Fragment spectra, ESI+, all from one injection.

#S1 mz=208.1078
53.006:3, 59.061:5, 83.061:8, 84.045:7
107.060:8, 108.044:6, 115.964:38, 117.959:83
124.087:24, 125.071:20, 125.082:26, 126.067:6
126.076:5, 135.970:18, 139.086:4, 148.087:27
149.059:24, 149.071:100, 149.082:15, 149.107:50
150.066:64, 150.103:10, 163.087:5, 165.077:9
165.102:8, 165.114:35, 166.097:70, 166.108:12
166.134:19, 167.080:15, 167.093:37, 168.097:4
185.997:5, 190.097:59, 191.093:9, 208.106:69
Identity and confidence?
Neutral losses: H2O to 190.097, C2H2O to 166.097, C2H4O2 to 148.087. Low-mass fragments fit 166.108 C7H12N5+, 166.097 C8H12N3O+, 150.103 C8H12N3+, 149.107 C9H13N2+, 149.082 C7H9N4+, 148.087 C8H10N3+, 125.071 C6H9N2O+, 124.087 C6H10N3+, 108.044 C6H6NO+, 107.060 C6H7N2+, 84.045 C4H6NO+, 83.061 C4H7N2+. No confident formula. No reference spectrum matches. Eluted at 11.8 min.

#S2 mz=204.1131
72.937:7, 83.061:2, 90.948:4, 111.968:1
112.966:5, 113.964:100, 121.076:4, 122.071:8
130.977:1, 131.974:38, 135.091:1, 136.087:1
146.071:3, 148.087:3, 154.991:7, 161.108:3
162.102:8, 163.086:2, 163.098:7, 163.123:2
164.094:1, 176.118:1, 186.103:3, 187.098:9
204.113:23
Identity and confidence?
Tentative composition C11H14N3O+. This spectrum alone may not be enough to confirm it. Some main peaks are unassigned, so the spectrum may be mixed. Eluted at 11.8 min.

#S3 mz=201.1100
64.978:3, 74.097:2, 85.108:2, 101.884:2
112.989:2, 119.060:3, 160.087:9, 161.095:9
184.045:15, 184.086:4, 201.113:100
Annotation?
Low-mass fragments fit 119.060 C7H7N2+. No confident formula. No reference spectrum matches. Eluted at 11.8 min.

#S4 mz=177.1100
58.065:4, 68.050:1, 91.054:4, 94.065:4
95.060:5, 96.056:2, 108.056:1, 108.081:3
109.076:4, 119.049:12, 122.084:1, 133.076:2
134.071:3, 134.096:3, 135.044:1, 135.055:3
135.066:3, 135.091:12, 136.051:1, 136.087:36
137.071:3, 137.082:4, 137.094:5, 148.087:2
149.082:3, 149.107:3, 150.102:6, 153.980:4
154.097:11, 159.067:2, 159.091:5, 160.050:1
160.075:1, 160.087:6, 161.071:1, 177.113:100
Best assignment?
Low-mass fragments fit 109.076 C6H9N2+, 108.081 C7H10N+, 95.060 C5H7N2+, 94.065 C6H8N+, 58.065 C3H8N+. No confident formula. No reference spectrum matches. Eluted at 11.8 min.

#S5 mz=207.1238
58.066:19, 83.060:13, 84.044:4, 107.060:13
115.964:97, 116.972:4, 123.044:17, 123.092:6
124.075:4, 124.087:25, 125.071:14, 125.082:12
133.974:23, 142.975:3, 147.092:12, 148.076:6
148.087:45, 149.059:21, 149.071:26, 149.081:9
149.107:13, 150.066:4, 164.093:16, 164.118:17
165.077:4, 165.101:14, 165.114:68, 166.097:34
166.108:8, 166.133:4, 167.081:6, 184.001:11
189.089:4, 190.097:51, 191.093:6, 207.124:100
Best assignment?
Composition C10H15N4O+; not identified further. Estimated probability 1.00. Eluted at 11.8 min.
Peak formulas, by exact mass: m/z 207.124 precursor; m/z 191.093 C9H11N4O+ (CH4 lost); m/z 190.097 C10H12N3O+ (NH3 lost); m/z 166.097 C8H12N3O+ (C2H3N lost); m/z 165.114 C8H13N4+ (C2H2O lost); m/z 165.101 C9H13N2O+ (CH2N2 lost); m/z 165.077 C7H9N4O+ (C3H6 lost); m/z 164.118 C9H14N3+ (HNCO lost); m/z 149.107 C9H13N2+ (CH2N2O lost); m/z 149.071 C8H9N2O+ (C2H6N2 lost); m/z 148.087 C8H10N3+ (C2H5NO lost); m/z 148.076 C9H10NO+ (CH5N3 lost); m/z 147.092 C9H11N2+ (CH4N2O lost); m/z 125.082 C5H9N4+ (C5H6O lost); m/z 125.071 C6H9N2O+ (C4H6N2 lost); m/z 124.087 C6H10N3+ (C4H5NO lost); m/z 124.075 C7H10NO+ (C3H5N3 lost); m/z 123.092 C7H11N2+ (C3H4N2O lost); m/z 107.060 C6H7N2+; m/z 84.044 C4H6NO+; m/z 83.060 C4H7N2+; m/z 58.066 C3H8N+

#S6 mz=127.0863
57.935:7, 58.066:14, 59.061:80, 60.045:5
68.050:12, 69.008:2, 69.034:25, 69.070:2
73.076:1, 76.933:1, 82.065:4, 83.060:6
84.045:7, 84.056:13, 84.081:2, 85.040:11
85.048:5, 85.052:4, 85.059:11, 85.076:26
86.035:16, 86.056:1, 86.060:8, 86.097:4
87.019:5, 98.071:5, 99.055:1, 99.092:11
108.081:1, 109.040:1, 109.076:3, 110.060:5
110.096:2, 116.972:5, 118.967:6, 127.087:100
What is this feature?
Ion C6H11N2O+, likely [M+H]+ of C6H10N2O; structure open. Estimated probability 0.89. Eluted at 11.8 min.
Chance of each structure for C6H10N2O [M+H]+: 2,4-dimethyl-4,5-dihydro-1H-pyrimidin-6-one, CC1=NC(C)CC(=O)N1, p=45%; 2-methyl-1,4,5,6-tetrahydro-1,3-diazepin-7-one, CC1=NCCCC(=O)N1, p=6%; none of these, p=49%
Peak formulas, by exact mass: m/z 127.087 precursor; m/z 110.060 C6H8NO+ (NH3 lost); m/z 109.076 C6H9N2+ (H2O lost); m/z 99.092 C5H11N2+ (CO lost); m/z 86.060 C4H8NO+ (C2H3N lost); m/z 85.076 C4H9N2+ (C2H2O lost); m/z 85.040 C3H5N2O+ (C3H6 lost); m/z 84.045 C4H6NO+ (C2H5N lost); m/z 83.060 C4H7N2+ (C2H4O lost); m/z 82.065 C5H8N+ (CH3NO lost); m/z 69.034 C4H5O+ (C2H6N2 lost); m/z 68.050 C4H6N+ (C2H5NO lost); m/z 60.045 C2H6NO+ (C4H5N lost); m/z 59.061 C2H7N2+ (C4H4O lost); m/z 58.066 C3H8N+ (C3H3NO lost)

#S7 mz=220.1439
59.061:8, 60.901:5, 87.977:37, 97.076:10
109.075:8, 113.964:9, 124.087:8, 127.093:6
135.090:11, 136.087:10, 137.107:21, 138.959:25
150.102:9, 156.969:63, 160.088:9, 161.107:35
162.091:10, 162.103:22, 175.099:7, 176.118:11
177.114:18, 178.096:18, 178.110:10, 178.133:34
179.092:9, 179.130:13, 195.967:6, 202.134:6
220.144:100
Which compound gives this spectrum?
Tentative composition C12H18N3O+. Another ion of the same compound would help confirm this. Estimated probability 0.72. Eluted at 11.8 min.
Peak formulas, by exact mass: m/z 220.144 precursor; m/z 202.134 C12H16N3+ (H2O lost); m/z 179.130 C11H17NO+•; m/z 178.133 C10H16N3+ (C2H2O lost); m/z 178.110 C10H14N2O+•; m/z 176.118 C10H14N3+ (C2H4O lost); m/z 175.099 C11H13NO+•; m/z 162.103 C9H12N3+ (C3H6O lost); m/z 162.091 C10H12NO+ (C2H6N2 lost); m/z 161.107 C10H13N2+ (C2H5NO lost); m/z 160.088 C9H10N3+ (C3H8O lost); m/z 150.102 C8H12N3+ (C4H6O lost); m/z 137.107 C8H13N2+ (C4H5NO lost); m/z 136.087 C7H10N3+ (C5H8O lost); m/z 124.087 C6H10N3+ (C6H8O lost); m/z 109.075 C6H9N2+; m/z 97.076 C5H9N2+; m/z 59.061 C2H7N2+

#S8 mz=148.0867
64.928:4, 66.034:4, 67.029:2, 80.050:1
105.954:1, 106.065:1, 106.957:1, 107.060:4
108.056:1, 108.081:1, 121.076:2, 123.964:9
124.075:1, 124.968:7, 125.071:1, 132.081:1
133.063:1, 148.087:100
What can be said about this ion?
Composition C8H10N3+; not identified further. Eluted at 11.8 min.

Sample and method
Sample origin: Rattus
Mass spectrometer: Q Exactive
Preparation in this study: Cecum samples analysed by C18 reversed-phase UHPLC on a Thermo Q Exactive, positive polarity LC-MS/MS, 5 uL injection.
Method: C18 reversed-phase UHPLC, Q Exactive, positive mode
Material: cecum
Data set: SEED - Rat Cecum
Keywords: SEED, CMI, rat, cecum
